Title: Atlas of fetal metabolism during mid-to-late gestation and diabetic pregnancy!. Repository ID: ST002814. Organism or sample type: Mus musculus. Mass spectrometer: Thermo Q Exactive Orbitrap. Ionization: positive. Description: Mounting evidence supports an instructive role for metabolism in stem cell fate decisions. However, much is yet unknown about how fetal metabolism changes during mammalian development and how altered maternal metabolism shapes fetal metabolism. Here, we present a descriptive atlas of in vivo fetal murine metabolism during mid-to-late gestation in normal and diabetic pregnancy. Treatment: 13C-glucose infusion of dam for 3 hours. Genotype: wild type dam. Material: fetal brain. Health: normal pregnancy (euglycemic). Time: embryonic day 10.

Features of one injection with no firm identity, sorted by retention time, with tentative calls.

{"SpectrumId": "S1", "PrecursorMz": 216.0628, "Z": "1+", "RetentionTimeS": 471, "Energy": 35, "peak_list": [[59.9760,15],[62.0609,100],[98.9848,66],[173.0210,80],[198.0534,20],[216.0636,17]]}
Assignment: Likely glycerol-3-phosphoethanolamine, NCCOP(=O)(O)OCC(O)CO (C5H14NO6P, [M+H]+).
Possible structures for C5H14NO6P [M+H]+ (probability): glycerol-3-phosphoethanolamine, NCCOP(=O)(O)OCC(O)CO: 0.87 | other: 0.13
Peaks: 62.0609 = C2H8NO+ | 98.9848 = H4O4P+ | 173.0210 = C3H10O6P+ loss of C2H5N | 198.0534 = C5H13NO5P+ loss of H2O | 216.0636 = C5H15NO6P+ (precursor)

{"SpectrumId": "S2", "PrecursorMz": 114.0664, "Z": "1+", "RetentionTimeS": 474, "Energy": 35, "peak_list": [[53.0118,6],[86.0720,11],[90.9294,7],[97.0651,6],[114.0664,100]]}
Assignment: Tentative composition C4H8N3O+.

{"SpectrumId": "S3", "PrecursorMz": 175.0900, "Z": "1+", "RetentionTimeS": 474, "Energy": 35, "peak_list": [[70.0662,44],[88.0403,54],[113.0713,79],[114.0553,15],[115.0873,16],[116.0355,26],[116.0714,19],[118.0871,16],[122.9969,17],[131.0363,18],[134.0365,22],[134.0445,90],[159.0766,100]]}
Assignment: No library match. Formula: undetermined. Fragments with one fitting formula: 115.0873 C5H11N2O+, 113.0713 C5H9N2O+, 70.0662 C4H8N+. Commonly read as 70.0662 (proline immonium), though other structures fit.

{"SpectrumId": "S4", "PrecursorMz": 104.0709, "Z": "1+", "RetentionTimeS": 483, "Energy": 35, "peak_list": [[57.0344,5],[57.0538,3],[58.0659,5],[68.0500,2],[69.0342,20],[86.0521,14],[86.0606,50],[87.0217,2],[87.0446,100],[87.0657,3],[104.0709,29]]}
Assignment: Likely gamma-Aminobutyric acid, NCCCC(=O)O (C4H9NO2, [M+H]+).
Possible structures for C4H9NO2 [M+H]+ (probability): gamma-Aminobutyric acid, NCCCC(=O)O: 0.74 | other: 0.26
Peaks: 57.0344 = C3H5O+ loss of CH5NO | 58.0659 = C3H8N+ loss of CH2O2 | 69.0342 = C4H5O+ loss of H2O + NH3 | 86.0606 = C4H8NO+ loss of H2O | 87.0446 = C4H7O2+ loss of NH3 | 104.0709 = C4H10NO2+ (precursor)

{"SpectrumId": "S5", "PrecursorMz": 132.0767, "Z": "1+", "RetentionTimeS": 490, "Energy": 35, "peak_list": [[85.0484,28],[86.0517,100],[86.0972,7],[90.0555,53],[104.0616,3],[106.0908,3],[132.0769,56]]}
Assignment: Tentative composition C4H10N3O2+. The spectrum may be mixed.

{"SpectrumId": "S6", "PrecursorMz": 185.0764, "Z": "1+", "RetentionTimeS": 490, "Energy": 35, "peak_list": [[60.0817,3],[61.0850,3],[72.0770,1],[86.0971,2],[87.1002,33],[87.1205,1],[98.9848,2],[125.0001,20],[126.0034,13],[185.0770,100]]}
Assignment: The ion is C5H15NO4P+. The selected precursor is its M+1 isotope peak.

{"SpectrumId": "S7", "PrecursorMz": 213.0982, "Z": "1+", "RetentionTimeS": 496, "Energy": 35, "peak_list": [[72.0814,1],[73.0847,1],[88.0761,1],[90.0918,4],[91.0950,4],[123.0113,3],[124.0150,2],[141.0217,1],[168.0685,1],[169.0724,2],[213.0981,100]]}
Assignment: The ion is C7H18NO4S+. Class: Organic sulfonic acids and derivatives. The selected precursor is its M+1 isotope peak.

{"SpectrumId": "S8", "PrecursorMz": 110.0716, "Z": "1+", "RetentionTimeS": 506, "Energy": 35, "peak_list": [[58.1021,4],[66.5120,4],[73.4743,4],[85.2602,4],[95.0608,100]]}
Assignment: Tentative composition C5H8N3+. This scan alone may not settle the call.

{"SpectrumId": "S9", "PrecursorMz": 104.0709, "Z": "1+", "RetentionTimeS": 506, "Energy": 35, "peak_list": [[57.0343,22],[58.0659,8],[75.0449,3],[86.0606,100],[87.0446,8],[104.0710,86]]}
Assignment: Tentatively 3-aminoisobutanoic acid, CC(CN)C(=O)O (C4H9NO2, [M+H]+).
Possible structures for C4H9NO2 [M+H]+ (probability): 3-aminoisobutanoic acid, CC(CN)C(=O)O: 0.62 | other: 0.38
Peaks: 57.0343 = C3H5O+ loss of CH5NO | 58.0659 = C3H8N+ loss of CH2O2 | 86.0606 = C4H8NO+ loss of H2O | 87.0446 = C4H7O2+ loss of NH3 | 104.0710 = C4H10NO2+ (precursor)

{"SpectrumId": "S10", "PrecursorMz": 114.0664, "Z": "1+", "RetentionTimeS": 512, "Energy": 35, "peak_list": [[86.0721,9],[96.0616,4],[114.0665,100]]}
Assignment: Ion C4H8N3O+, likely [M+H]+ of C4H7N3O; structure open. This scan alone may not settle the call.
Possible structures for C4H7N3O [M+H]+ (probability): Creatinine, CN1CC(=O)NC1=N: 0.37 | other: 0.63
Peaks: 86.0721 = C3H8N3+ loss of CO | 114.0665 = C4H8N3O+ (precursor)

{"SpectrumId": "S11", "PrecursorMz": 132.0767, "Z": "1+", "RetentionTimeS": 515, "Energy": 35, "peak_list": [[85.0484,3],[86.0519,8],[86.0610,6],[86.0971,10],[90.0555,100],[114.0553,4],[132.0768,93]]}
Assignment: Tentatively Creatine, CN(CC(=O)O)C(=N)N (C4H9N3O2, [M+H]+).
Possible structures for C4H9N3O2 [M+H]+ (probability): Creatine, CN(CC(=O)O)C(=N)N: 0.67 | other: 0.33
Peaks: 90.0555 = C3H8NO2+ loss of CH2N2 | 132.0768 = C4H10N3O2+ (precursor)

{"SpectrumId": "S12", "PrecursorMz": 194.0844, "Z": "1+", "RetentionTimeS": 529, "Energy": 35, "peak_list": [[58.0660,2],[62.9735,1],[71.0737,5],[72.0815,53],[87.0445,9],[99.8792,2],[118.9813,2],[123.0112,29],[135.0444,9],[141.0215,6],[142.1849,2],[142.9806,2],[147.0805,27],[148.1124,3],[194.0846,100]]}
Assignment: Tentative composition C7H16NO3S+.
Peaks: 72.0815 = C4H10N+ | 87.0445 = C4H7O2+ | 123.0112 = C3H7O3S+ loss of C4H9N | 194.0846 = C7H16NO3S+ (precursor)

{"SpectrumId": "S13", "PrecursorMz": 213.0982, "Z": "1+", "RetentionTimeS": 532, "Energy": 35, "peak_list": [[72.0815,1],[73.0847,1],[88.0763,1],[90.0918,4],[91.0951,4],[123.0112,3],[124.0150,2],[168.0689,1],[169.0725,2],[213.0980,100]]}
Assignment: The ion is C7H18NO4S+. The selected precursor is its M+1 isotope peak.

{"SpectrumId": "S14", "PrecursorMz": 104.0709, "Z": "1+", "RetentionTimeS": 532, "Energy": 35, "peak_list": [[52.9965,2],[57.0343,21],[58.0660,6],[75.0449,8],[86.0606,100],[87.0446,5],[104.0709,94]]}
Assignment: Tentatively 3-aminoisobutanoic acid, CC(CN)C(=O)O (C4H9NO2, [M+H]+).
Possible structures for C4H9NO2 [M+H]+ (probability): 3-aminoisobutanoic acid, CC(CN)C(=O)O: 0.62 | other: 0.38
Peaks: 57.0343 = C3H5O+ loss of CH5NO | 58.0660 = C3H8N+ loss of CH2O2 | 75.0449 = C3H7O2+ loss of CH3N | 86.0606 = C4H8NO+ loss of H2O | 87.0446 = C4H7O2+ loss of NH3 | 104.0709 = C4H10NO2+ (precursor)

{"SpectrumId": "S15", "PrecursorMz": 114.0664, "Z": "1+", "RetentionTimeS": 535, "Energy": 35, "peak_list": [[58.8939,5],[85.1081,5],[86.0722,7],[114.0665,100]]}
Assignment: Tentative composition C4H8N3O+.

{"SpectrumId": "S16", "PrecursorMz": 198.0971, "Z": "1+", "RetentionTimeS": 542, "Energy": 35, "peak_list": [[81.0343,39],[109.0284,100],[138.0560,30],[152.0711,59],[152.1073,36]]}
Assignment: [M+NH4]+ of C6H12O6; probably myo-Inositol, OC1C(O)C(O)C(O)C(O)C1O or a near isomer. This scan alone may not settle the call.
Possible structures for C6H12O6 [M+NH4]+ (probability): myo-Inositol, OC1C(O)C(O)C(O)C(O)C1O: 0.75 | other: 0.25
Peaks: 81.0343 = C5H5O+ | 109.0284 = C6H5O2+ loss of H11NO4
